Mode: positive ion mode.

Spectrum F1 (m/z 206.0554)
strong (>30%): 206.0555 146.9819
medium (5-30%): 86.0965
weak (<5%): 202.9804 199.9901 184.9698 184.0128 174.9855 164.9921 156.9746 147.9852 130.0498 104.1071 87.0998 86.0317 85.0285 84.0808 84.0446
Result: Mass differences fit C3H9N to 146.9819. [M+Na]+ of C5H14NO4P, probably Phosphocholine, C[N+](C)(C)CCOP(=O)([O-])O. (p = 0.87). RT 22 s.
Chance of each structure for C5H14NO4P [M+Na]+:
- Phosphocholine, C[N+](C)(C)CCOP(=O)([O-])O 0.87
- something else 0.13

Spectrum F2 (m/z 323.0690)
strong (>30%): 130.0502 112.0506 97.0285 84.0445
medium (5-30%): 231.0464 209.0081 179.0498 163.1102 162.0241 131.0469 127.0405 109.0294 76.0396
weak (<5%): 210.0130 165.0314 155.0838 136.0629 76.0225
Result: By mass alone: 130.0502 C5H8NO3+, 109.0294 C6H5O2+, 84.0445 C4H6NO+, 76.0396 C2H6NO2+. RT 31 s.

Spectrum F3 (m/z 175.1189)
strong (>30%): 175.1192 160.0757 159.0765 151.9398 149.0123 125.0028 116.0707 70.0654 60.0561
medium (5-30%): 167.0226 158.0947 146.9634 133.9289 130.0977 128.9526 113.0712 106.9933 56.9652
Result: Mass differences fit CH3NO to 130.0977. [M+H]+ of C6H14N4O2, probably Arginine, NC(N)=NCCCC(N)C(=O)O. Some main peaks are unassigned, so the spectrum may be mixed. RT 35 s.

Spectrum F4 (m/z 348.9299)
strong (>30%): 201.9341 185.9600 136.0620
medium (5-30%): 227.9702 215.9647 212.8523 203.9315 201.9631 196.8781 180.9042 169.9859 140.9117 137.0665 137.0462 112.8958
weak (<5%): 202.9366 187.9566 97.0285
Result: Likely inorganic or metal-containing ion. (p = 0.80). RT 20 s.

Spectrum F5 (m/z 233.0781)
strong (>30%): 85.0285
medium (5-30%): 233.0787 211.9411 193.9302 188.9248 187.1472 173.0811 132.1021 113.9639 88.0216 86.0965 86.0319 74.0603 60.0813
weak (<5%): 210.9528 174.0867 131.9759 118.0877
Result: By mass alone: 86.0965 C5H12N+, 85.0285 C4H5O2+, 74.0603 C3H8NO+, 60.0813 C3H10N+. RT 38 s.

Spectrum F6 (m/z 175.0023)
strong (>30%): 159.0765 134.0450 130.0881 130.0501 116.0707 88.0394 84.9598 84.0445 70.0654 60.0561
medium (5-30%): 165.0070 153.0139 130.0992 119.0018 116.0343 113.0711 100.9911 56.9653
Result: Not annotated. RT 26 s.

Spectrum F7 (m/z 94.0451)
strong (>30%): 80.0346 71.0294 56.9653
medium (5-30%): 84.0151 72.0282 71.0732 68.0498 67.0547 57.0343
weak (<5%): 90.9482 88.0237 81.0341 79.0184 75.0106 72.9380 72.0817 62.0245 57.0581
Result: No confident match or formula. RT 28 s.

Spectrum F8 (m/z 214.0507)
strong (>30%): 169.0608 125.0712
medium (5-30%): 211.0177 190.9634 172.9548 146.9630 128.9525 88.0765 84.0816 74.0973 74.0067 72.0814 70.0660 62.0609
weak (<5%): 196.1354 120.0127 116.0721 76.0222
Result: By mass alone: 125.0712 C6H9N2O+, 62.0609 C2H8NO+. RT 32 s.

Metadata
Species: Mus musculus
MS platform: Q-Exactive
Preparation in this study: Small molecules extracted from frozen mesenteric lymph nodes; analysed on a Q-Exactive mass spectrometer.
Treatment: room air control
Medium: high-fat diet
Latitude and longitude as deposited: 32.84 N, 117.26 W
Genotype: LDLR knockout
Time: 6 weeks
Material: mesenteric lymph node
Dataset: Mouse Mesenteric Lymph Node Metabolites
